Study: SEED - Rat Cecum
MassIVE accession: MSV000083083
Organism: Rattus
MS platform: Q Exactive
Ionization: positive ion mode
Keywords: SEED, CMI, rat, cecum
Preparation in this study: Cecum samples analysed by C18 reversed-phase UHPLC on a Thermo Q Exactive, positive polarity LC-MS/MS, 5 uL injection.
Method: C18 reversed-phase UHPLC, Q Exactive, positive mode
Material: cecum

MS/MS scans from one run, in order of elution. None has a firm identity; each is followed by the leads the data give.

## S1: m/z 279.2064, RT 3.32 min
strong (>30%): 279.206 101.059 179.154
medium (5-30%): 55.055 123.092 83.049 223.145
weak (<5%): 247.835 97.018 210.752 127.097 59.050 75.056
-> Best ion formula, uncertain: C16H27N2O2+. Confidence 0.87.
Peaks: 55.055 C4H7+; 59.050 C3H7O+; 75.056 C2H7N2O+; 83.049 C5H7O+; 101.059 C5H9O2+; 123.092 C7H11N2+; 179.154 C11H19N2+; 279.206 C16H27N2O2+ (precursor)

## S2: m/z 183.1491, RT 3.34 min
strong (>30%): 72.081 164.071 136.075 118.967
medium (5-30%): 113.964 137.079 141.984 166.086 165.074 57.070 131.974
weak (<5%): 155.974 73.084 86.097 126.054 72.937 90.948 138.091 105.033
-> Ion formula C10H19N2O+; adduct and structure open. Some main peaks are unassigned, so the spectrum may be mixed.

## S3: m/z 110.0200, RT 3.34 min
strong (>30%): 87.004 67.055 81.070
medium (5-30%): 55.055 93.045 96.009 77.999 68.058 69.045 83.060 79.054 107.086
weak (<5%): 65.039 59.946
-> Probably not a sample metabolite as such: magnesium adduct ion, MgC2H4N3O+. A better scan would help confirm this. Confidence 0.90.

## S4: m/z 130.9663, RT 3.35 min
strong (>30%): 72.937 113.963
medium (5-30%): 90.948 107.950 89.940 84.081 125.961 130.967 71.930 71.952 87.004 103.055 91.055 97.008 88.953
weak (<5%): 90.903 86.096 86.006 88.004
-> Reads as inorganic or metal-containing ion. Confidence 0.80.

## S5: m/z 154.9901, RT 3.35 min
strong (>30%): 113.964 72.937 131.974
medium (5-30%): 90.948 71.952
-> Reads as inorganic or metal-containing ion. Confidence 0.80.

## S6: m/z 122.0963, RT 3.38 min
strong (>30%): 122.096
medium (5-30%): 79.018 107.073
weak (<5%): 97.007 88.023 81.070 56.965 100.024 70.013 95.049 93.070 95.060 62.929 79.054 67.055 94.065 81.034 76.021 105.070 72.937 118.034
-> Ion C8H12N+, likely [M+H]+ of C8H11N; structure open.

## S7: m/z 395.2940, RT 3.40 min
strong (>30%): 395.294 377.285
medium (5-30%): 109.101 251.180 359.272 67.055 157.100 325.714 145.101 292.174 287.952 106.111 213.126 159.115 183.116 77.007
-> Best ion formula, uncertain: C27H39O2+. Confidence 0.83.
Peaks: 67.055 C5H7+; 109.101 C8H13+; 145.101 C11H13+; 157.100 C12H13+; 183.116 C14H15+; 359.272 C27H35+ loss of 2 H2O; 377.285 C27H37O+ loss of H2O; 395.294 C27H39O2+ (precursor)
Chance of each structure: 0.10 CC12CCC(O)CC1=CCC1C2CCC2(C)C1CC1C3CCCCC3=CC(=O)C12 as [M+H]+; 0.06 CC12CCC3C(CCC4CC(O)(CCc5ccccc5)CCC43C)C1CCC2=O as [M+H]+; 0.04 C=C1C(=CC=C(CCC)c2cccc(CCCCCC(C)(C)O)c2)CC(O)CC1O as [M+H-H2O]+; 0.80 not listed

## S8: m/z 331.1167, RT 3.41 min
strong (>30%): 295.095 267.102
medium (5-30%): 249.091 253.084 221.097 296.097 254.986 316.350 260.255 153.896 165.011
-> Ion C18H19O6+, likely [M+H]+ of C18H18O6; structure open. Confidence 0.88.
Peaks: 221.097 C16H13O+; 249.091 C17H13O2+ loss of CH6O4; 267.102 C17H15O3+ loss of CH2O2 + H2O; 295.095 C18H15O4+ loss of 2 H2O
Chance of each structure for C18H18O6 [M+H]+: 0.26 O=C(O)CCc1ccc(O)c(-c2cc(CCC(=O)O)ccc2O)c1; 0.08 O=C(O)CCc1ccc(Oc2cc(CCC(=O)O)ccc2O)cc1; 0.66 not listed

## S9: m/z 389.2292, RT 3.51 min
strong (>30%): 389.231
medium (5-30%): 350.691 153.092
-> Ion formula C21H34NaO5+; adduct and structure open. A better scan would help confirm this.

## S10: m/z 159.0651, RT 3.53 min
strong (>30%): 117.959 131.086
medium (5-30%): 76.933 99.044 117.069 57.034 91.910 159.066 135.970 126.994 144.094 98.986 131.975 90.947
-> Best ion formula, uncertain: C7H11O4+. A better scan would help confirm this.

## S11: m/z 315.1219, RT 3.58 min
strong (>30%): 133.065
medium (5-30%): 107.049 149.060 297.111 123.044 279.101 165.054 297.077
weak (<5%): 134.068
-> Tentatively 6-Hydroxyenterolactone, O=C1OCC(Cc2cccc(O)c2)C1Cc1cc(O)ccc1O or a related isomer (C18H18O5, [M+H]+). Confidence 0.52.
Peaks: 107.049 C7H7O+; 123.044 C7H7O2+; 133.065 C9H9O+; 149.060 C9H9O2+; 165.054 C9H9O3+; 279.101 C18H15O3+ loss of 2 H2O; 297.111 C18H17O4+ loss of H2O
Chance of each structure for C18H18O5 [M+H]+: 0.26 5-Hydroxyenterolactone, O=C1OCC(Cc2cccc(O)c2)C1Cc1cc(O)cc(O)c1; 0.10 4'-Hydroxyenterolactone, O=C1OCC(Cc2ccc(O)c(O)c2)C1Cc1cccc(O)c1; 0.08 4-Hydroxyenterolactone, O=C1OCC(Cc2cccc(O)c2)C1Cc1ccc(O)c(O)c1; 0.04 6'-Hydroxyenterolactone, O=C1OCC(Cc2cc(O)ccc2O)C1Cc1cccc(O)c1; 0.04 6-Hydroxyenterolactone, O=C1OCC(Cc2cccc(O)c2)C1Cc1cc(O)ccc1O; 0.48 not listed

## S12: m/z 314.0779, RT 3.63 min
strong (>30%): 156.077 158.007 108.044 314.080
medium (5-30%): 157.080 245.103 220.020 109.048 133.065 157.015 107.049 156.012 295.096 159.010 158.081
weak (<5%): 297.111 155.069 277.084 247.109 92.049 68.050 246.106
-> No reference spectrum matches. No confident formula. Low-mass fragments fit 156.077 C6H10N3O2+, 108.044 C6H6NO+, 107.049 C7H7O+.

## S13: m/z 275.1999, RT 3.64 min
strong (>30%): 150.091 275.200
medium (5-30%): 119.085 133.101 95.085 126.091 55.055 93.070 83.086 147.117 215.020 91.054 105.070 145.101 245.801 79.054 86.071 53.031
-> Best ion formula, uncertain: C18H27O2+.

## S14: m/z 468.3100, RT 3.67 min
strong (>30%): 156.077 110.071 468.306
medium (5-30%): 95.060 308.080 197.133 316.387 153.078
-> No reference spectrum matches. No confident formula. Low-mass fragments fit 156.077 C6H10N3O2+, 110.071 C5H8N3+, 95.060 C5H7N2+. Often a marker: 110.071 (histidine immonium); isomers are possible.

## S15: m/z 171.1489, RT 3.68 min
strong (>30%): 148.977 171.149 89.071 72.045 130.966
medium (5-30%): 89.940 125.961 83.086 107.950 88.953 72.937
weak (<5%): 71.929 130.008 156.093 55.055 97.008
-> Best ion formula, uncertain: C9H19N2O+.

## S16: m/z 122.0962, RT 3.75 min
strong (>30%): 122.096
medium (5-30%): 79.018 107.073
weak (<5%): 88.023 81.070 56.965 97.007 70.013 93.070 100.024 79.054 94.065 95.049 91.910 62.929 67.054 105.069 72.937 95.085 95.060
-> Ion formula C8H12N+; adduct and structure open.

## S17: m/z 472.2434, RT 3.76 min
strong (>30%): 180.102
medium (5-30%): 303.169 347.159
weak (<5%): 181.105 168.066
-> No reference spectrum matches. Ranked ion formulas (unconfirmed): C25H34N3O6+ 0.47.

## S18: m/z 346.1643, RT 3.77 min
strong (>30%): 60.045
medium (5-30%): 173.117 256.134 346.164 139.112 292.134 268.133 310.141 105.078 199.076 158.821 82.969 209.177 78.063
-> Best ion formula, uncertain: C19H24NO5+. Confidence 0.79.
Peaks: 60.045 C2H6NO+; 139.112 C9H15O+; 173.117 C9H17O3+; 199.076 C13H11O2+; 256.134 C16H18NO2+ loss of C3H6O3; 268.133 C17H18NO2+ loss of C2H6O3; 292.134 C19H18NO2+ loss of 3 H2O; 346.164 C19H24NO5+ (precursor)

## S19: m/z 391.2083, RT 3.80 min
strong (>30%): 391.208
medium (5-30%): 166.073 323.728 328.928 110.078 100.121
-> Best ion formula, uncertain: C20H32NaO6+.
